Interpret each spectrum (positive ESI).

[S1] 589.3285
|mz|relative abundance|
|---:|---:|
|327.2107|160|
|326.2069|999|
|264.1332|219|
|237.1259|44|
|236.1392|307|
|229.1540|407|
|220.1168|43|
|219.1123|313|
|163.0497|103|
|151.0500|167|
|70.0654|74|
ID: C29H45N6O7+; most likely C29H44N6O7 as [M+H]+. No structure assigned. Confidence 0.86. RT 7.2 min.
Peak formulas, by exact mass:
70.0654 C4H8N+
151.0500 C7H7N2O2+
163.0497 C8H7N2O2+
219.1123 C12H15N2O2+
229.1540 C11H21N2O3+
236.1392 C12H18N3O2+
237.1259 C17H17O+
264.1332 C13H18N3O3+
326.2069 C16H28N3O4+

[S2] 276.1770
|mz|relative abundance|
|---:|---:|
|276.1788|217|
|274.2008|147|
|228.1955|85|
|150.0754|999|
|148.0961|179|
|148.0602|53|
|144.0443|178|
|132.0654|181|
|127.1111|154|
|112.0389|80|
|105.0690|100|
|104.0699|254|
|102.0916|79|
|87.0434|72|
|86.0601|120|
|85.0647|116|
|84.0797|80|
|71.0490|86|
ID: Fragments with one fitting formula: 84.0797 C5H10N+. Formula: undetermined. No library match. RT 7.1 min.

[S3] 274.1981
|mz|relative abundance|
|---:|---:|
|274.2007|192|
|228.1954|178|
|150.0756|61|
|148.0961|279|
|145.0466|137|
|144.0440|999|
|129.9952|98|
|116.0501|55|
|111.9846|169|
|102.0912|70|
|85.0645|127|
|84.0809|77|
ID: Fragments with one fitting formula: 148.0961 C6H14NO3+. Formula: undetermined. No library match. RT 7.2 min.

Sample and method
Organism or sample type: Burkholderia
Mass spectrometer: impact
Medium: LB
Time: 48 h
Extract: ethyl acetate
Dataset: Burkholderia trimethoprim LB
MassIVE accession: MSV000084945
